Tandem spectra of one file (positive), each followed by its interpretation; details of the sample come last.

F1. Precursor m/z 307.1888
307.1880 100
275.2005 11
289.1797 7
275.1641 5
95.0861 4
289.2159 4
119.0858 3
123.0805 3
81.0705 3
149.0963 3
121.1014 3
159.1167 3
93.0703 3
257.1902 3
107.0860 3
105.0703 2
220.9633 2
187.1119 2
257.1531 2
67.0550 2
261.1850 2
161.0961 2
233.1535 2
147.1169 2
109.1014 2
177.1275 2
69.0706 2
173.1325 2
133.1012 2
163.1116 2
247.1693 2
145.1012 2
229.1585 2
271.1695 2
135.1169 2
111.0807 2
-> Mass differences fit H2O to 289.1797, CH4O to 275.1641, CH2O2 to 261.1850, C2H4O2 to 247.1693. Low-mass fragments fit 173.1325 C13H17+, 163.1116 C11H15O+, 161.0961 C11H13O+, 159.1167 C12H15+, 149.0963 C10H13O+, 147.1169 C11H15+, 145.1012 C11H13+, 135.1169 C10H15+, 133.1012 C10H13+, 123.0805 C8H11O+, 121.1014 C9H13+, 119.0858 C9H11+, 111.0807 C7H11O+, 109.1014 C8H13+, 107.0860 C8H11+, 105.0703 C8H9+, 95.0861 C7H11+, 93.0703 C7H9+, 81.0705 C6H9+. Formula: undetermined. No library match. Retention 575 s.

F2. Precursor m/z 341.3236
111.1172 100 C8H15+
69.0706 98 C5H9+
97.1017 94 C7H13+
83.0861 93 C6H11+
57.0706 74 C4H9+
71.0862 71 C5H11+
85.1018 46 C6H13+
125.1326 34 C9H17+
55.0550 21 C4H7+
291.1950 13
63.0270 11 C2H7S+
81.0705 11 C6H9+
95.0862 10 C7H11+
220.9556 9
139.1483 6 C10H19+
109.1017 6 C8H13+
220.9720 6
263.2009 6
273.1856 5
67.0550 5 C5H7+
121.1014 4
99.1174 4 C7H15+
309.2067 4
267.1382 4
95.0497 4
147.1170 3
221.0004 3
220.9910 3
93.0705 3
301.6979 3
291.2328 3
135.1171 3
323.2215 3
123.1170 3
107.0860 3
277.1803 2
-> Tentative composition C22H45S+. Retention 592 s.
Possible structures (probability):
- 1-ethylsulfanyl-3,7,11,15-tetramethylhexadec-2-ene, CCSCC=C(C)CCCC(C)CCCC(C)CCCC(C)C as [M+H]+, p=0.21
- CC(=CC[S+](C)C)CCCC(C)CCCC(C)CCCC(C)C as [M]+, p=0.07
- none of these, p=0.72

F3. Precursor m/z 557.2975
313.2735 100 C19H37O3+
145.0860 40 C7H13O3+
73.0655 38 C4H9O+
239.2366 33 C16H31O+
95.0860 24 C7H11+
218.0817 23
218.0682 19
71.0862 19 C5H11+
85.1017 18 C6H13+
57.0707 15 C4H9+
109.1017 15 C8H13+
83.0861 13 C6H11+
123.1169 12 C9H15+
146.0893 12
97.1017 10 C7H13+
81.0705 10 C6H9+
69.0705 9 C5H9+
331.2839 6
301.6920 6
67.0550 6 C5H7+
137.1325 5 C10H17+
153.0906 4 C9H13O2+
119.0858 4 C9H11+
111.0445 4 C6H7O2+
542.6368 4
55.0549 4
111.1168 4
257.2466 4
105.0707 4
109.0653 4
147.0803 4
440.9099 4
121.1013 4
93.0703 4
248.2929 4
171.1171 3
-> Tentatively the lipid SQMG 16:0 (C25H48O11S, [M+H]+). Retention 573 s.

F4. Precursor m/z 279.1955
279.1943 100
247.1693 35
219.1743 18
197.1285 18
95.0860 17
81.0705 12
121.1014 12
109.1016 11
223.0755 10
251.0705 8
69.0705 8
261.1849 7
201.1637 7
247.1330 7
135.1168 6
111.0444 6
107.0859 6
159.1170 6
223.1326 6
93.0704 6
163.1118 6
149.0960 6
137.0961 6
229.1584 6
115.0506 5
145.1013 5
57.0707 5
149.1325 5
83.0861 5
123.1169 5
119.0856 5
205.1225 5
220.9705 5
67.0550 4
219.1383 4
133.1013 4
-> Mass differences fit H2O to 261.1849, CH4O to 247.1693, C4H8 to 223.1326, C2H4O2 to 219.1743. Low-mass fragments fit 163.1118 C11H15O+, 159.1170 C12H15+, 149.1325 C11H17+, 149.0960 C10H13O+, 145.1013 C11H13+, 137.0961 C9H13O+, 135.1168 C10H15+, 133.1013 C10H13+, 123.1169 C9H15+, 121.1014 C9H13+, 119.0856 C9H11+, 111.0444 C6H7O2+, 109.1016 C8H13+, 107.0859 C8H11+, 95.0860 C7H11+, 93.0704 C7H9+, 83.0861 C6H11+, 81.0705 C6H9+, 69.0705 C5H9+. Formula: undetermined. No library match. Retention 586 s.

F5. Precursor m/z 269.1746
213.1121 100 C11H17O4+
269.1746 61 C15H25O4+ precursor
181.0860 47 C10H13O3+
251.2007 46
57.0707 26 C4H9+
216.8236 22
209.1173 20 C12H17O3+
237.1486 18 C14H21O3+
95.0860 17 C7H11+
85.0654 16 C5H9O+
133.1012 16 C10H13+
209.1538 15 C13H21O2+
157.0496 15 C7H9O4+
237.1126 14
216.8370 14
153.0910 13 C9H13O2+
125.0236 13 C6H5O3+
109.1016 13 C8H13+
255.1588 13 C14H23O4+
121.1014 11 C9H13+
251.1644 11 C15H23O3+
81.0705 11 C6H9+
181.1585 11 C12H21O+
135.1168 11 C10H15+
209.1322 10
219.1382 10 C14H19O2+
167.1430 10 C11H19O+
191.1434 10 C13H19O+
149.1326 10 C11H17+
107.0860 10 C8H11+
215.1792 10
195.1382 9 C12H19O2+
233.1900 9
125.0963 9 C8H13O+
69.0706 8 C5H9+
223.1480 8
-> Likely formula C15H24O4 ([M+H]+, ion C15H25O4+). Retention 579 s.

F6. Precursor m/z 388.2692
215.7527 100
321.2064 71 C19H29O4+
201.1122 51 C10H17O4+
289.1798 46 C18H25O3+
279.1955 46 C17H27O3+
357.2273 44 C19H33O6+
307.1904 32 C18H27O4+
137.0961 31 C9H13O+
339.2173 30 C19H31O5+
119.0858 22 C9H11+
301.6935 19
95.0861 19 C7H11+
261.1853 19 C17H25O2+
109.1016 18 C8H13+
121.1014 16 C9H13+
165.0913 15 C10H13O2+
155.1070 14 C9H15O2+
293.2111 14 C18H29O3+
247.1702 12
123.1168 11 C9H15+
69.0706 11 C5H9+
353.2333 11 C20H33O5+
81.0706 11 C6H9+
147.1170 11 C11H15+
107.0858 9 C8H11+
347.1839 9
303.1946 9
321.2429 9
151.1123 9 C10H15O+
99.0811 9 C6H11O+
133.1013 9 C10H13+
93.0706 9 C7H9+
356.1940 8
347.2205 8
139.0756 8 C8H11O2+
339.2535 7
-> Likely formula C20H34O6 ([M+NH4]+, ion C20H38NO6+). Retention 587 s.

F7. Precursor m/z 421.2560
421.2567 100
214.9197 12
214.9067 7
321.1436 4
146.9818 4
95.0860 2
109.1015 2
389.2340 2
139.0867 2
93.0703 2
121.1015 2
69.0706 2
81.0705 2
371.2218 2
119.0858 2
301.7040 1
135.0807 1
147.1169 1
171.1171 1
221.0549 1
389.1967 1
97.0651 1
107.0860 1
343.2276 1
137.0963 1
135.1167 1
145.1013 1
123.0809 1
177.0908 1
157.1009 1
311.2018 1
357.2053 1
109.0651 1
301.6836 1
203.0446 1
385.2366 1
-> Composition C22H38NaO6+; not identified further. Another ion of the same compound would help confirm this. Retention 602 s.

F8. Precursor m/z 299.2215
249.1849 100 C16H25O2+
267.1955 32 C16H27O3+
203.1795 20 C15H23+
285.2059 17 C16H29O4+
221.1899 15 C15H25O+
281.2108 12 C17H29O3+
231.1742 11 C16H23O+
133.1014 9 C10H13+
95.0861 7 C7H11+
218.1279 7
147.1168 7 C11H15+
81.0705 6 C6H9+
69.0706 6 C5H9+
121.1013 6 C9H13+
123.1170 5 C9H15+
137.0963 5 C9H13O+
83.0862 5 C6H11+
107.0859 5 C8H11+
239.2006 5 C15H27O2+
119.0857 5 C9H11+
151.1117 5 C10H15O+
109.1016 4 C8H13+
97.1016 4 C7H13+
213.1635 4 C16H21+
135.1169 4 C10H15+
149.1325 4
93.0702 4
299.2208 4 C17H31O4+ precursor
239.1432 4
263.2003 4
165.1275 3
225.1271 3
253.2167 3
105.0702 3
189.1637 3
161.1325 3
-> Tentatively the lipid FA 16:2;O2 methyl ester (C17H30O4, [M+H]+). Retention 600 s.

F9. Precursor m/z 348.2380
129.0912 100 C7H13O2+
115.0757 43 C6H11O2+
69.0706 41 C5H9+
317.1962 37 C16H29O6+
161.0809 35 C7H13O4+
111.0445 27 C6H7O2+
129.0549 25 C6H9O3+
143.0704 24 C7H11O3+
307.1878 24
193.1227 23
139.1117 23 C9H15O+
207.1383 22
225.1486 21
179.1068 18 C11H15O2+
171.1382 18 C10H19O2+
299.1855 17 C16H27O5+
257.1750 17 C14H25O4+
211.1333 14
101.0602 12 C5H9O2+
220.9690 12
239.1644 12 C14H23O3+
147.1170 11 C11H15+
97.1017 11 C7H13+
81.0705 10 C6H9+
161.1326 10 C12H17+
95.0861 9 C7H11+
133.1014 9 C10H13+
55.0550 9 C4H7+
97.0654 9 C6H9O+
119.0857 8 C9H11+
267.1586 8
83.0862 8 C6H11+
271.1903 8 C15H27O4+
331.2116 8 C17H31O6+
189.1274 8 C13H17O+
175.1120 7 C12H15O+
-> Likely formula C17H30O6 ([M+NH4]+, ion C17H34NO6+). Retention 585 s.

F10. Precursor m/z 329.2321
251.2006 100 C16H27O2+
201.1638 64 C15H21+
95.0861 56 C7H11+
219.1744 49 C15H23O+
81.0705 42 C6H9+
135.1169 39 C10H15+
121.1014 38 C9H13+
109.1015 32 C8H13+
67.0549 29 C5H7+
247.1693 25 C16H23O2+
265.1800 24 C16H25O3+
283.1903 21 C16H27O4+
215.7486 21
297.2057 19
123.1170 19 C9H15+
203.1796 18 C15H23+
221.1900 16 C15H25O+
137.0962 16 C9H13O+
119.0859 14 C9H11+
145.1013 13 C11H13+
107.0860 12 C8H11+
133.1013 12 C10H13+
83.0861 12 C6H11+
237.1852 11 C15H25O2+
69.0706 11 C5H9+
97.1016 11 C7H13+
229.1590 10 C16H21O+
93.0704 9 C7H9+
279.1956 9 C17H27O3+
211.1480 9 C16H19+
137.1326 8 C10H17+
123.0807 8 C8H11O+
131.0857 8 C10H11+
173.1326 7 C13H17+
177.1637 7 C13H21+
97.0653 7 C6H9O+
-> Likely formula C18H32O5 ([M+H]+, ion C18H33O5+). Retention 595 s.

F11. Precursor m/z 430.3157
215.7994 100
317.2474 42 C21H33O2+
121.1013 40 C9H13+
381.2635 39 C22H37O5+
215.7862 37
303.2316 34 C20H31O2+
335.2581 27 C21H35O3+
95.0859 27 C7H11+
363.2526 23 C22H35O4+
81.0705 22 C6H9+
349.2374 22 C21H33O4+
331.2266 22 C21H31O3+
109.1014 20 C8H13+
349.2012 20
345.2434 18 C22H33O3+
93.0704 17 C7H9+
285.2216 17 C20H29O+
317.1753 16
107.0859 16 C8H11+
135.1170 16 C10H15+
152.0567 15 C4H10NO5+
217.1435 15 C11H21O4+
74.0971 14
100.1124 14
97.0652 13 C6H9O+
133.1013 13 C10H13+
67.0549 13 C5H7+
313.2162 12 C21H29O2+
395.2786 12
111.0808 12 C7H11O+
381.2043 12
430.3189 12 C23H44NO6+ precursor
69.0705 12 C5H9+
119.0860 11 C9H11+
123.1171 11 C9H15+
301.7042 11
-> Likely formula C23H40O6 ([M+NH4]+, ion C23H44NO6+). A better scan would help confirm this. Retention 601 s.

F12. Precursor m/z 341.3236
111.1172 100 C8H15+
97.1017 99 C7H13+
69.0706 92 C5H9+
83.0861 89 C6H11+
57.0707 68 C4H9+
71.0862 62 C5H11+
85.1018 42 C6H13+
125.1327 33 C9H17+
216.0760 29
81.0705 26 C6H9+
95.0861 18 C7H11+
55.0550 18 C4H7+
281.1537 13
95.0498 11
121.1014 11
63.0270 10 C2H7S+
291.1951 10
109.1014 10 C8H13+
216.0894 10
107.0860 10
109.0652 9
67.0550 9 C5H7+
157.1011 9
139.1481 8 C10H19+
145.1013 8
135.1169 8
273.1849 8
309.1485 7
119.0857 7
133.1013 7
301.6969 6
93.0703 6
305.2110 6
131.0856 6
123.1170 6 C9H15+
123.0807 6
-> Tentative composition C22H45S+. Retention 586 s.
Possible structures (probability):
- 1-ethylsulfanyl-3,7,11,15-tetramethylhexadec-2-ene, CCSCC=C(C)CCCC(C)CCCC(C)CCCC(C)C as [M+H]+, p=0.21
- CC(=CC[S+](C)C)CCCC(C)CCCC(C)CCCC(C)C as [M]+, p=0.07
- none of these, p=0.72

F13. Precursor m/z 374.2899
203.1277 100 C10H19O4+
325.2372 94 C19H33O4+
85.0654 72 C5H9O+
125.0962 66 C8H13O+
293.1744 55
307.2268 42 C19H31O3+
57.0706 39 C4H9+
97.1017 35 C7H13+
275.2006 34 C18H27O2+
157.1223 32 C9H17O2+
241.1800 28 C14H25O3+
325.2032 25
107.0859 21 C8H11+
135.0806 18 C9H11O+
153.0911 17 C9H13O2+
233.1535 17
261.1487 16
191.1430 16 C13H19O+
265.1798 14
307.1902 14
81.0704 14 C6H9+
293.2104 14
243.1380 13
83.0862 13 C6H11+
209.1535 13
220.9615 13
185.1176 12 C10H17O3+
111.0808 12 C7H11O+
189.1122 12 C9H17O4+
275.1642 12
173.1325 11 C13H17+
95.0859 11 C7H11+
141.0909 11 C8H13O2+
123.1169 11 C9H15+
93.0703 11 C7H9+
225.1482 10
-> Tentatively 10-decanoyloxy-10-oxodecanoic acid, CCCCCCCCCC(=O)OC(=O)CCCCCCCCC(=O)O or a related isomer (C20H36O5, [M+NH4]+). Retention 589 s.
Possible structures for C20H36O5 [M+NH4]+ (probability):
- 10-decanoyloxy-10-oxodecanoic acid, CCCCCCCCCC(=O)OC(=O)CCCCCCCCC(=O)O, p=0.18
- none of these, p=0.82

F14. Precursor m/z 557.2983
313.2737 100 C19H37O3+
239.2372 32 C16H31O+
95.0860 22 C7H11+
57.0707 22 C4H9+
71.0862 21 C5H11+
81.0705 14 C6H9+
220.9694 13
83.0861 12 C6H11+
109.1016 11 C8H13+
85.1017 10 C6H13+
220.9863 10
331.2846 9 C19H39O4+
69.0706 9 C5H9+
220.9974 8 C3H9O9S+
221.0074 7
123.1171 6 C9H15+
67.0549 6 C5H7+
125.1327 5 C9H17+
301.6942 5
137.1325 5 C10H17+
257.2475 4 C16H33O2+
99.0445 4 C5H7O2+
221.0170 4
117.0702 4
373.2564 4
111.1172 4
189.0911 4
135.1169 3
525.2880 3
91.0547 3
191.1063 3
233.1351 3
285.9191 3
116.1477 3
-> Likely the lipid SQMG 16:0 (C25H48O11S, [M+H]+). Retention 581 s.

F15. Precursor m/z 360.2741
216.7596 100
251.1642 79
325.2372 79 C19H33O4+
293.2112 59 C18H29O3+
319.1884 30
275.2010 23 C18H27O2+
81.0705 22 C6H9+
311.1857 22
265.2162 19 C17H29O2+
329.1958 19
109.1016 17 C8H13+
279.1601 16
292.1989 16
95.0861 16 C7H11+
119.0857 16 C9H11+
233.1542 15
163.1119 14 C11H15O+
301.6885 14
107.0861 13 C8H11+
283.1901 13 C16H27O4+
121.1015 12 C9H13+
109.0652 12 C7H9O+
83.0860 12 C6H11+
307.2275 12 C19H31O3+
139.1119 12 C9H15O+
274.1888 12
93.0704 12 C7H9+
97.1017 11 C7H13+
69.0706 11 C5H9+
201.1275 11
219.1386 10
261.1496 10
325.1800 10
343.1901 10
133.1008 10 C10H13+
297.1850 10
-> Likely formula C19H34O5 ([M+NH4]+, ion C19H38NO5+). Retention 575 s.

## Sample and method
Organism listed for the study: Synechococcus and Environmental
MS platform: Q-Exactive HF
Preparation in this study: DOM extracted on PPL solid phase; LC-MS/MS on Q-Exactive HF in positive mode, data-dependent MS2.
Method: Q-Exactive HF, positive mode, MS2
Study: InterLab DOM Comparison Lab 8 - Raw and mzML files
